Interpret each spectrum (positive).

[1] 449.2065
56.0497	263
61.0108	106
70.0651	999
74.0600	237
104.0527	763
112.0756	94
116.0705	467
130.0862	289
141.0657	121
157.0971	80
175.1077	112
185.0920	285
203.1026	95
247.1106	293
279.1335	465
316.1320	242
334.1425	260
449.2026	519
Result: Formula candidates: C18H33N4O7S+ 0.67. The first would be C18H32N4O7S as [M+H]+. If C18H33N4O7S+: assigned ions: 334.1425 C13H24N3O5S+, 316.1320 C13H22N3O4S+, 279.1335 C14H19N2O4+, 247.1106 C10H19N2O3S+, 203.1026 C8H15N2O4+, 185.0920 C8H13N2O3+, 175.1077 C7H15N2O3+, 157.0971 C7H13N2O2+, 141.0657 C6H9N2O2+, 130.0862 C6H12NO2+, 116.0705 C5H10NO2+, 112.0756 C6H10NO+, 104.0527 C4H10NS+, 74.0600 C3H8NO+, 70.0651 C4H8N+, 61.0108 C2H5S+, 56.0497 C3H6N+. Retention 3.4 min.

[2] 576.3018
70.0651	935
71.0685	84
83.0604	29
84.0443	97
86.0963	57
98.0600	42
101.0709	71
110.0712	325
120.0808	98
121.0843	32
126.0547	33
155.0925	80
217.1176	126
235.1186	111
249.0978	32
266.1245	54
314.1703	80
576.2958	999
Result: Small ions: 155.0925 C6H11N4O+, 120.0808 C8H10N+, 110.0712 C5H8N3+, 101.0709 C4H9N2O+, 86.0963 C5H12N+, 84.0443 C4H6NO+, 70.0651 C4H8N+. Commonly read as 110.0712 (histidine immonium), 70.0651 (proline immonium), though other structures fit. Retention 3.5 min.

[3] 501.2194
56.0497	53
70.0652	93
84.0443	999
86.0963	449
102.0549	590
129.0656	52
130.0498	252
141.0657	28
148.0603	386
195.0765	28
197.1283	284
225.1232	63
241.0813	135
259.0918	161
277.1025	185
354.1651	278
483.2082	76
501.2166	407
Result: C21H33N4O10+; most likely C21H32N4O10 as [M+H]+. No structure assigned. Retention 3.5 min.
Ranked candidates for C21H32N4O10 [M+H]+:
13% CC(C)CC(NC(=O)C1CCC(=O)N1)C(=O)NC(CCC(=O)O)C(=O)NC(CCC(=O)O)C(=O)O (in silico)
5% CCC(C)C(NC(=O)C1CCC(=O)N1)C(=O)NC(CCC(=O)O)C(=O)NC(CCC(=O)O)C(=O)O (in silico)
82% other
Peak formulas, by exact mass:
501.2166: C21H33N4O10+ (precursor)
483.2082: C21H31N4O9+ (loss of H2O)
354.1651: C16H24N3O6+ (loss of C5H9NO4)
277.1025: C10H17N2O7+
259.0918: C10H15N2O6+
241.0813: C10H13N2O5+
225.1232: C11H17N2O3+
197.1283: C10H17N2O2+
148.0603: C5H10NO4+
130.0498: C5H8NO3+
129.0656: C5H9N2O2+
102.0549: C4H8NO2+
86.0963: C5H12N+
84.0443: C4H6NO+
70.0652: C4H8N+
56.0497: C3H6N+

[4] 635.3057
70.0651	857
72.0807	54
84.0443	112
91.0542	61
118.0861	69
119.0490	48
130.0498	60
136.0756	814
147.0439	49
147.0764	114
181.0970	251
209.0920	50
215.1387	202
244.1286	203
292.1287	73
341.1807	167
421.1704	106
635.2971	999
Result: Small ions: 147.0764 C5H11N2O3+, 136.0756 C8H10NO+, 130.0498 C5H8NO3+, 118.0861 C5H12NO2+, 91.0542 C7H7+, 84.0443 C4H6NO+, 72.0807 C4H10N+, 70.0651 C4H8N+. Commonly read as 136.0756 (tyrosine immonium), 70.0651 (proline immonium), though other structures fit. Retention 3.5 min.

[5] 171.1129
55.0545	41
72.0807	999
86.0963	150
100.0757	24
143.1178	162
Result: The ion is C8H15N2O2+. This scan alone may not settle the call. Retention 3.6 min.
Peak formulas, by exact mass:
143.1178: C7H15N2O+ (loss of CO)
86.0963: C5H12N+ (loss of C3H3NO2)
72.0807: C4H10N+ (loss of C4H5NO2)
55.0545: C4H7+ (loss of C4H8N2O2)

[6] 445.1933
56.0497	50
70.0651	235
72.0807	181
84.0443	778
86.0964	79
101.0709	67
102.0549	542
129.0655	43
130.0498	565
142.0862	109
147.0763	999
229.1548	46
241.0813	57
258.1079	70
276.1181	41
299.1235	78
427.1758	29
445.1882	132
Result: Reads as magnesium adduct ion (MgC16H36NO9Cl+). Retention 3.6 min.

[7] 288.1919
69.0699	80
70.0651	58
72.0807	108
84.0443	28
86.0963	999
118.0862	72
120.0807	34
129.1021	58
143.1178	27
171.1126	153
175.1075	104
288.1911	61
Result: Tentatively Ile-Gly-Val, CCC(C)C(N)C(=O)NCC(=O)NC(C(=O)O)C(C)C or a related isomer (C13H25N3O4, [M+H]+). Likely class: Polypeptides. Retention 3.4 min.
Ranked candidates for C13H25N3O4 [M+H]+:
57% Ile-Gly-Val, CCC(C)C(N)C(=O)NCC(=O)NC(C(=O)O)C(C)C
6% Leu-Gly-Val, CC(C)CC(N)C(=O)NCC(=O)NC(C(=O)O)C(C)C
37% other
Peak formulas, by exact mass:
288.1911: C13H26N3O4+ (precursor)
175.1075: C7H15N2O3+ (loss of C6H11NO)
171.1126: C8H15N2O2+ (loss of C5H11NO2)
129.1021: C6H13N2O+ (loss of C7H13NO3)
118.0862: C5H12NO2+ (loss of C8H14N2O2)
86.0963: C5H12N+
72.0807: C4H10N+
70.0651: C4H8N+
69.0699: C5H9+

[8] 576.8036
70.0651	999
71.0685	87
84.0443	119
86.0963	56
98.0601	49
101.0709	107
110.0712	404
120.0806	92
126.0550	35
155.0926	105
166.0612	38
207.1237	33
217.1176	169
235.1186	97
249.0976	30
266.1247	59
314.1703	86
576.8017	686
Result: Small ions: 155.0926 C6H11N4O+, 120.0806 C8H10N+, 110.0712 C5H8N3+, 101.0709 C4H9N2O+, 86.0963 C5H12N+, 84.0443 C4H6NO+, 70.0651 C4H8N+. Commonly read as 110.0712 (histidine immonium), 70.0651 (proline immonium), though other structures fit. Retention 3.5 min.

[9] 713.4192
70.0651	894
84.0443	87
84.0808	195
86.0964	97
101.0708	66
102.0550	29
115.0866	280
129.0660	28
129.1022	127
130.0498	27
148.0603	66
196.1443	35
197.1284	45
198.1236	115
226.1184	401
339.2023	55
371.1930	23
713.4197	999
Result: Tentative composition C32H57N8O10+. Likely class: Carboxylic acids and derivatives. Retention 3.5 min.
Peak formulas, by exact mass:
713.4197: C32H57N8O10+ (precursor)
339.2023: C16H27N4O4+
226.1184: C10H16N3O3+
198.1236: C9H16N3O2+
197.1284: C10H17N2O2+
148.0603: C5H10NO4+
129.1022: C6H13N2O+
115.0866: C5H11N2O+
101.0708: C4H9N2O+
86.0964: C5H12N+
84.0808: C5H10N+
84.0443: C4H6NO+
70.0651: C4H8N+

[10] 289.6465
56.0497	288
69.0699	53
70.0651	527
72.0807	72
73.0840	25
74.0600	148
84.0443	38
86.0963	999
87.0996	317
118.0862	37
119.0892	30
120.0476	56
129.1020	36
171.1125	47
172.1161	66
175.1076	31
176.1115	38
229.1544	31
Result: Small ions: 86.0963 C5H12N+, 74.0600 C3H8NO+, 72.0807 C4H10N+, 70.0651 C4H8N+, 69.0699 C5H9+, 56.0497 C3H6N+. Commonly read as 86.0963 (leucine or isoleucine immonium), 70.0651 (proline immonium), though other structures fit. Retention 3.6 min.

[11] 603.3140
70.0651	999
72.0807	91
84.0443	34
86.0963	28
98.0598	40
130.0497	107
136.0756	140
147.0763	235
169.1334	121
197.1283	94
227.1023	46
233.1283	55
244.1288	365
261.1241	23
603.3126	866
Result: Likely CC(C)C(N)C(=O)N1CCCC1C(=O)NC(Cc1ccc(O)cc1)C(=O)N1CCCC1C(=O)NC(CCC(N)=O)C(=O)O or a close isomer (C29H42N6O8, [M+H]+). Likely class: Polypeptides. Retention 3.5 min.
Ranked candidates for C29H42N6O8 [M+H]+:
77% CC(C)C(N)C(=O)N1CCCC1C(=O)NC(Cc1ccc(O)cc1)C(=O)N1CCCC1C(=O)NC(CCC(N)=O)C(=O)O
23% other
Peak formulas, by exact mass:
603.3126: C29H43N6O8+ (precursor)
244.1288: C10H18N3O4+
233.1283: C13H17N2O2+
227.1023: C10H15N2O4+
197.1283: C10H17N2O2+
169.1334: C9H17N2O+
147.0763: C5H11N2O3+
136.0756: C8H10NO+
130.0497: C5H8NO3+
98.0598: C5H8NO+
72.0807: C4H10N+
70.0651: C4H8N+

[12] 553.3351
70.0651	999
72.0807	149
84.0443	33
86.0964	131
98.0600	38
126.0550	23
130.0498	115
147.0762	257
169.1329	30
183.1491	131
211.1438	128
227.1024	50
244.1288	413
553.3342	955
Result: Tentatively CC(C)CC(N)C(=O)N1CCCC1C(=O)NC(C(=O)N1CCCC1C(=O)NC(CCC(N)=O)C(=O)O)C(C)C or a related isomer (C26H44N6O7, [M+H]+). Retention 3.6 min.
Ranked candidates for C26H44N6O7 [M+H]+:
54% CC(C)CC(N)C(=O)N1CCCC1C(=O)NC(C(=O)N1CCCC1C(=O)NC(CCC(N)=O)C(=O)O)C(C)C
46% other
Peak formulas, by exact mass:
553.3342: C26H45N6O7+ (precursor)
244.1288: C10H18N3O4+
227.1024: C10H15N2O4+
211.1438: C11H19N2O2+
183.1491: C10H19N2O+
147.0762: C5H11N2O3+
130.0498: C5H8NO3+
86.0964: C5H12N+
72.0807: C4H10N+
70.0651: C4H8N+

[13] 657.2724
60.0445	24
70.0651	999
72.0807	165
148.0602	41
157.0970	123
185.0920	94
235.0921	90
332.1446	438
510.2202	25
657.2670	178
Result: Tentative composition C27H41N6O13+. Retention 3.5 min.
Peak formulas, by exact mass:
657.2670: C27H41N6O13+ (precursor)
332.1446: C13H22N3O7+
235.0921: C8H15N2O6+
185.0920: C8H13N2O3+
157.0970: C7H13N2O2+
148.0602: C5H10NO4+
72.0807: C4H10N+
70.0651: C4H8N+

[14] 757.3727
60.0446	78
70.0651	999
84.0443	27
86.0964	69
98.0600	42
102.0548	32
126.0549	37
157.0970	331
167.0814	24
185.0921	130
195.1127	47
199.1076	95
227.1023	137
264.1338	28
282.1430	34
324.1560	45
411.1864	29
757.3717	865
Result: Tentative composition C32H53N8O13+. Retention 3.6 min.
Peak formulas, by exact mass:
757.3717: C32H53N8O13+ (precursor)
227.1023: C10H15N2O4+
199.1076: C9H15N2O3+
195.1127: C10H15N2O2+
185.0921: C8H13N2O3+
157.0970: C7H13N2O2+
98.0600: C5H8NO+
86.0964: C5H12N+
70.0651: C4H8N+
60.0446: C2H6NO+

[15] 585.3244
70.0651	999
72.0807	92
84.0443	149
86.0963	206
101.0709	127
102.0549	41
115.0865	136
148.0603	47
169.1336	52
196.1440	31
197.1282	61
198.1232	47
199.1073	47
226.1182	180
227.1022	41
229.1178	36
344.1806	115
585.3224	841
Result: Tentatively CC(C)CC(NC(=O)C(CCC(N)=O)NC(=O)C1CCCN1C(=O)C(N)C(C)C)C(=O)NC(CCC(=O)O)C(=O)O or a related isomer (C26H44N6O9, [M+H]+). Likely class: Polypeptides. Retention 3.4 min.
Peak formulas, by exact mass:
585.3224: C26H45N6O9+ (precursor)
344.1806: C15H26N3O6+
227.1022: C10H15N2O4+
226.1182: C10H16N3O3+
199.1073: C9H15N2O3+
198.1232: C9H16N3O2+
197.1282: C10H17N2O2+
169.1336: C9H17N2O+
148.0603: C5H10NO4+
115.0865: C5H11N2O+
102.0549: C4H8NO2+
101.0709: C4H9N2O+
86.0963: C5H12N+
84.0443: C4H6NO+
72.0807: C4H10N+
70.0651: C4H8N+

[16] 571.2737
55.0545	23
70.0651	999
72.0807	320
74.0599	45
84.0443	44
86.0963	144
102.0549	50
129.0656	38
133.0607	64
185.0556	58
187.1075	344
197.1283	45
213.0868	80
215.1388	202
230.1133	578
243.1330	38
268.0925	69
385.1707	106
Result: Small ions: 86.0963 C5H12N+, 72.0807 C4H10N+, 70.0651 C4H8N+. Commonly read as 70.0651 (proline immonium), though other structures fit. Retention 3.5 min.

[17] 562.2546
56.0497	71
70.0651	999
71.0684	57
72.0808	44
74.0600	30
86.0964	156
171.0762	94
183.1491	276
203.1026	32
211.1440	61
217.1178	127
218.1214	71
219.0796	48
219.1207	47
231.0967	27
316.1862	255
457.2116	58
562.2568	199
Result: C23H40N5O9S+; most likely C23H39N5O9S as [M+H]+. No structure assigned. Retention 3.6 min.
Ranked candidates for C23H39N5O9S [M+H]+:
11% CSCCC(NC(=O)C(N)CC(=O)O)C(=O)N1CCCC1C(=O)NC(CC(C)C)C(=O)NC(CO)C(=O)O (in silico)
89% other
Peak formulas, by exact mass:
562.2568: C23H40N5O9S+ (precursor)
457.2116: C20H33N4O6S+ (loss of C3H7NO3)
316.1862: C14H26N3O5+
219.1207: C14H19S+
218.1214: C10H20NO2S+
217.1178: C9H17N2O4+
211.1440: C11H19N2O2+
183.1491: C10H19N2O+
171.0762: C7H11N2O3+
86.0964: C5H12N+
72.0808: C4H10N+
70.0651: C4H8N+
56.0497: C3H6N+

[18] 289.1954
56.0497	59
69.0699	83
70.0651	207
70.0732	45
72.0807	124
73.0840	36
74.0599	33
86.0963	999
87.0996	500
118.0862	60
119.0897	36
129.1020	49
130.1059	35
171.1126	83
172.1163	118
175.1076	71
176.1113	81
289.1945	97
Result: Tentatively Ile-Gly-Val, CCC(C)C(N)C(=O)NCC(=O)NC(C(=O)O)C(C)C or a related isomer (C13H25N3O4, [M+H]+). Likely class: Polypeptides. The selected precursor is its M+1 isotope peak. Retention 3.5 min.

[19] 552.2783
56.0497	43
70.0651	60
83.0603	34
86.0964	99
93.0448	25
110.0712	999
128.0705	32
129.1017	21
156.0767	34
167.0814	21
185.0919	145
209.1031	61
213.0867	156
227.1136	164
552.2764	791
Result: Tentative composition C24H38N7O8+. Likely class: Polypeptides. Retention 3.4 min.
Peak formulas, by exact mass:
552.2764: C24H38N7O8+ (precursor)
227.1136: C9H15N4O3+
213.0867: C9H13N2O4+
209.1031: C9H13N4O2+
185.0919: C8H13N2O3+
110.0712: C5H8N3+
86.0964: C5H12N+
70.0651: C4H8N+
56.0497: C3H6N+

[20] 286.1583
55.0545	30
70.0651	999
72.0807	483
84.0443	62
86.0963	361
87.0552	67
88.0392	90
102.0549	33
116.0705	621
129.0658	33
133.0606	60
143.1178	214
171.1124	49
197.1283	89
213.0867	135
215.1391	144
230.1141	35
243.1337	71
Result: Small ions: 143.1178 C7H15N2O+, 116.0705 C5H10NO2+, 88.0392 C3H6NO2+, 87.0552 C3H7N2O+, 86.0963 C5H12N+, 84.0443 C4H6NO+, 72.0807 C4H10N+, 70.0651 C4H8N+. Commonly read as 86.0963 (leucine or isoleucine immonium), 70.0651 (proline immonium), though other structures fit. Formula candidates: C13H24N3O2S+ 0.12. Retention 3.6 min.

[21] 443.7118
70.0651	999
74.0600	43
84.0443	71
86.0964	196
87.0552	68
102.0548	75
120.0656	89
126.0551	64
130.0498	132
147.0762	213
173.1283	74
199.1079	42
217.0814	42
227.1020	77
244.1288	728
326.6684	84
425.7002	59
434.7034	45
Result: Small ions: 173.1283 C8H17N2O2+, 147.0762 C5H11N2O3+, 130.0498 C5H8NO3+, 126.0551 C6H8NO2+, 120.0656 C4H10NO3+, 102.0548 C4H8NO2+, 87.0552 C3H7N2O+, 86.0964 C5H12N+, 84.0443 C4H6NO+, 70.0651 C4H8N+. Commonly read as 86.0964 (leucine or isoleucine immonium), 70.0651 (proline immonium), though other structures fit. Retention 3.4 min.

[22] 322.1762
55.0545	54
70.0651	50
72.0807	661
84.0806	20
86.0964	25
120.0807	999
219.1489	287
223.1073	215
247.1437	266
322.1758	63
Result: Likely Val-Phe-Gly, CC(C)C(N)C(=O)NC(Cc1ccccc1)C(=O)NCC(=O)O or a close isomer (C16H23N3O4, [M+H]+). Likely class: Polypeptides. Retention 3.4 min.
Ranked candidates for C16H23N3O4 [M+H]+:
73% Val-Phe-Gly, CC(C)C(N)C(=O)NC(Cc1ccccc1)C(=O)NCC(=O)O
27% other
Peak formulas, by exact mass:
322.1758: C16H24N3O4+ (precursor)
247.1437: C14H19N2O2+ (loss of C2H5NO2)
223.1073: C11H15N2O3+ (loss of C5H9NO)
219.1489: C13H19N2O+ (loss of C3H5NO3)
120.0807: C8H10N+
72.0807: C4H10N+
70.0651: C4H8N+
55.0545: C4H7+

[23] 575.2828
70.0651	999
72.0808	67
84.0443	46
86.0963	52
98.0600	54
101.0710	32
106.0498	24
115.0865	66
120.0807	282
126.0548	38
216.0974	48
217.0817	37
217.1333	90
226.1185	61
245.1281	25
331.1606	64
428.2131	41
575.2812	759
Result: Likely NC(=O)CCC(NC(=O)C1CCCN1C(=O)C1CCCN1C(=O)C(N)Cc1ccccc1)C(=O)NC(CO)C(=O)O or a close isomer (C27H38N6O8, [M+H]+). Likely class: Polypeptides. Retention 3.4 min.
Ranked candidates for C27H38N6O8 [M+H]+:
73% NC(=O)CCC(NC(=O)C1CCCN1C(=O)C1CCCN1C(=O)C(N)Cc1ccccc1)C(=O)NC(CO)C(=O)O
27% other
Peak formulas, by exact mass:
575.2812: C27H39N6O8+ (precursor)
428.2131: C18H30N5O7+ (loss of C9H9NO)
331.1606: C13H23N4O6+
226.1185: C10H16N3O3+
217.1333: C13H17N2O+
216.0974: C8H14N3O4+
120.0807: C8H10N+
115.0865: C5H11N2O+
98.0600: C5H8NO+
86.0963: C5H12N+
84.0443: C4H6NO+
72.0808: C4H10N+
70.0651: C4H8N+

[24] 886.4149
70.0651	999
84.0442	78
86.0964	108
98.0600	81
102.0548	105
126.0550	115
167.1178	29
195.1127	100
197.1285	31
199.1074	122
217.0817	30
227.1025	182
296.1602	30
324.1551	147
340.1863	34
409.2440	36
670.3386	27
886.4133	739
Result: Small ions: 126.0550 C6H8NO2+, 102.0548 C4H8NO2+, 98.0600 C5H8NO+, 86.0964 C5H12N+, 84.0442 C4H6NO+, 70.0651 C4H8N+. Commonly read as 70.0651 (proline immonium), though other structures fit. Retention 3.5 min.

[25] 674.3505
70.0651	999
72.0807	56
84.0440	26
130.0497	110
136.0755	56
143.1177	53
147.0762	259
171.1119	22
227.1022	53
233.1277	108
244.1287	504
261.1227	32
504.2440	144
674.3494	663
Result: Tentatively CC(N)C(=O)NC(C(=O)N1CCCC1C(=O)NC(Cc1ccc(O)cc1)C(=O)N1CCCC1C(=O)NC(CCC(N)=O)C(=O)O)C(C)C or a related isomer (C32H47N7O9, [M+H]+). Likely class: Carboxylic acids and derivatives. Retention 3.5 min.
Ranked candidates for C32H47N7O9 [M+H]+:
56% CC(N)C(=O)NC(C(=O)N1CCCC1C(=O)NC(Cc1ccc(O)cc1)C(=O)N1CCCC1C(=O)NC(CCC(N)=O)C(=O)O)C(C)C
44% other
Peak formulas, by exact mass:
674.3494: C32H48N7O9+ (precursor)
504.2440: C24H34N5O7+ (loss of C8H14N2O2)
244.1287: C10H18N3O4+
233.1277: C13H17N2O2+
227.1022: C10H15N2O4+
147.0762: C5H11N2O3+
143.1177: C7H15N2O+
136.0755: C8H10NO+
130.0497: C5H8NO3+
72.0807: C4H10N+
70.0651: C4H8N+

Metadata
Organism: Pseudomonas aeruginosa
Mass spectrometer: Q Exactive
Preparation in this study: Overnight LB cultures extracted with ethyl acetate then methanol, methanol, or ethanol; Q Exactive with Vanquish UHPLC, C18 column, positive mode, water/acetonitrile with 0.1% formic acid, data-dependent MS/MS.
Sample metadata: strain: isolate VVP8; extract: ethanol; medium: Lysogeny Broth (LB); health: cystic fibrosis clinical isolate; material: culture
Project: P aeruginosa specialized metabolome
Accession: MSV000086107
